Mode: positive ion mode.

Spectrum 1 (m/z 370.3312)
86.0938   161, 95.0836   21, 132.0668   30, 132.1021   1000 = C6H14NO2+, 133.1020   101 = C10H13+,
136.1205   31, 240.2487   39, 324.3222   116 = C21H42NO+ (CH2O2 lost), 325.3281   24, 352.3196   163 = C22H42NO2+ (H2O lost),
353.3193   49, 370.3350   534 = C22H44NO3+ precursor
-> [M+H]+ of C22H43NO3; a weak lead is Leu-C16:0, CCCCCCCCCCCCCCCC(=O)NC(CC(C)C)C(=O)O or something close to it. Elutes at 456 s.
Possible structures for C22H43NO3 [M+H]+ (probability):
0.36 Leu-C16:0, CCCCCCCCCCCCCCCC(=O)NC(CC(C)C)C(=O)O
0.07 N-Palmitoyl isoleucine, CCCCCCCCCCCCCCCC(=O)NC(C(=O)O)C(C)CC
0.57 none of these

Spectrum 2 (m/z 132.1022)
86.0962   364 = C5H12N+ (CH2O2 lost), 121.9687   103, 132.1005   1000 = C6H14NO2+ precursor
-> Ion C6H14NO2+, likely [M+H]+ of C6H13NO2; structure open. This scan alone may not settle the call. Elutes at 456 s.
Possible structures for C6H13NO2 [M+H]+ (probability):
0.24 Isoleucine, CCC(C)C(N)C(=O)O
0.04 Leucine, CC(C)CC(N)C(=O)O
0.72 none of these

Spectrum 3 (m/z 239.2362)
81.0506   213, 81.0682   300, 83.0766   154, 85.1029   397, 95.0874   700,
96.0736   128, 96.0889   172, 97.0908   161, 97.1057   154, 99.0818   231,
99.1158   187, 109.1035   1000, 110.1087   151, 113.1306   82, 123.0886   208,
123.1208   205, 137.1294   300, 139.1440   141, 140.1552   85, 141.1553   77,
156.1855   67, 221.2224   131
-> Ion C16H31O+, likely [M+H]+ of C16H30O; structure open. Some main peaks are unassigned, so the spectrum may be mixed. Elutes at 458 s.

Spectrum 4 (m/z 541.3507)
83.0832   109, 95.0869   115 = C7H11+, 98.9893   131, 155.0043   135, 239.2403   121,
256.2701   99, 259.1128   97, 344.7570   74, 369.2599   62, 369.2890   89,
369.3343   1000 = C23H45O3+, 370.3493   129, 371.3298   70, 417.2651   58 = C18H42O8P+, 446.3440   62,
464.9769   109, 505.3118   68, 507.3549   78, 509.2368   83, 512.2911   101,
533.7277   105, 539.4000   62
-> Tentatively the lipid LPG 20:0 (C26H53O9P, [M+H]+). Elutes at 459 s.

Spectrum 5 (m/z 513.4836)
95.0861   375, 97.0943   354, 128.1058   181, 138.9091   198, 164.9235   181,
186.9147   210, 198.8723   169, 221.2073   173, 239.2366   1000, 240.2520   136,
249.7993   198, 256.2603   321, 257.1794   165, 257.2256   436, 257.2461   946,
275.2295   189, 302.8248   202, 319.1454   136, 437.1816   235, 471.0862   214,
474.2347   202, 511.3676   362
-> Tentative composition C32H65O4+. This scan alone may not settle the call. Some main peaks are unassigned, so the spectrum may be mixed. Elutes at 460 s.

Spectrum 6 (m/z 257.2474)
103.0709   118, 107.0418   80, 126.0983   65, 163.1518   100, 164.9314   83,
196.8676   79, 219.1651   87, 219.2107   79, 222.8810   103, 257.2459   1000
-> The ion is C16H33O2+. This scan alone may not settle the call. Elutes at 461 s.

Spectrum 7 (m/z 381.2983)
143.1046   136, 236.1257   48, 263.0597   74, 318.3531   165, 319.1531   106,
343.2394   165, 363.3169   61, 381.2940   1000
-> Tentative composition C21H42NaO4+. This ion alone may not settle the call. Elutes at 464 s.

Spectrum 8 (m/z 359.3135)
85.1035   41, 95.0828   79, 97.1023   58 = C7H13+, 99.1007   29, 109.0996   60 = C8H13+,
111.1171   96 = C8H15+, 123.1196   82, 137.1172   35, 137.1343   34, 151.1457   38,
167.1746   28, 249.2600   76 = C18H33+, 267.2302   98, 267.2668   965 = C18H35O+ (C3H8O3 lost), 268.2704   189,
285.2747   73, 286.2814   44, 341.3034   1000 = C21H41O3+ (H2O lost), 342.2692   29, 342.3056   191,
343.3125   47, 359.3185   44 = C21H43O4+ precursor
-> Tentatively the lipid MG 18:0 (C21H42O4, [M+H]+). This scan alone may not settle the call. Elutes at 466 s.

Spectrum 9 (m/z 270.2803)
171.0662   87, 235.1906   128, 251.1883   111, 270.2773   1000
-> Tentative composition C17H36NO+. This scan alone may not settle the call. Elutes at 468 s.

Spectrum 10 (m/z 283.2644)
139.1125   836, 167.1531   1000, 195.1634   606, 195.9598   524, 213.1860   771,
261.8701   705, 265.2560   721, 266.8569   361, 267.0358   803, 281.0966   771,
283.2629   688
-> Tentative composition C18H35O2+. This scan alone may not settle the call. Some main peaks are unassigned, so the spectrum may be mixed. Elutes at 469 s.

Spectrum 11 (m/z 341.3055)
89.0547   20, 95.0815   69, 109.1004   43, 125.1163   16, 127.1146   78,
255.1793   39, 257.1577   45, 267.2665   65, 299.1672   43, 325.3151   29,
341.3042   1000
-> Tentative composition C21H41O3+. This scan alone may not settle the call. Elutes at 470 s.

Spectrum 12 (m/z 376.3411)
95.0862   59 = C7H11+, 109.1010   184 = C8H13+, 111.1154   182 = C8H15+, 249.1501   94, 267.2718   734,
268.2584   242, 285.2798   151 = C18H37O2+ (C3H9NO2 lost), 341.2337   118, 341.3065   1000 = C21H41O3+ (H2O + NH3 lost), 342.2838   169,
342.3115   294, 343.2953   70, 359.2750   68, 359.3113   584 = C21H43O4+ (NH3 lost), 360.3047   137,
360.3338   70, 361.2067   32
-> Likely the lipid MG 18:0 (C21H42O4, [M+NH4]+). Elutes at 471 s.

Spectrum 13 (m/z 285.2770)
108.1270   49, 131.1061   255 = C7H15O2+, 269.1012   98, 285.2794   1000 = C18H37O2+ precursor
-> Ion C18H37O2+, likely [M+H]+ of C18H36O2; structure open. Elutes at 472 s.
Possible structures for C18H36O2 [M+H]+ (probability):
0.18 9-methyldecyl heptanoate, CCCCCCC(=O)OCCCCCCCCC(C)C
0.10 undecyl heptanoate, CCCCCCCCCCCOC(=O)CCCCCC (in silico)
0.06 9-methyldecyl 5-methylhexanoate, CC(C)CCCCCCCCOC(=O)CCCC(C)C
0.05 undecyl 5-methylhexanoate, CCCCCCCCCCCOC(=O)CCCC(C)C
0.61 none of these

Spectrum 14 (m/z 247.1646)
107.9637   133, 124.0861   1000 = C6H10N3+, 175.0820   116, 228.9673   142, 247.1635   312 = C12H19N6+ precursor
-> The ion is C12H19N6+. This scan alone may not settle the call. Elutes at 476 s.

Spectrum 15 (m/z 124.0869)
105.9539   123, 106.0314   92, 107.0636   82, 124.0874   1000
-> The ion is C6H10N3+. This scan alone may not settle the call. Elutes at 479 s.

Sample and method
Organism: Staphylococcus epidermidis
Instrument: maXis
Study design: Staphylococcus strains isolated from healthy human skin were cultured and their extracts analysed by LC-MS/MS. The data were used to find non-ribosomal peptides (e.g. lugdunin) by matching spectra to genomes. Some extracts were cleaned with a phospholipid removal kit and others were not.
This injection: extract: methanol; setting: healthy human skin isolate; material: bacterial culture supernatant extract; medium: Tryptic Soy Broth
Title: Staphylococcus healthy skin isolates
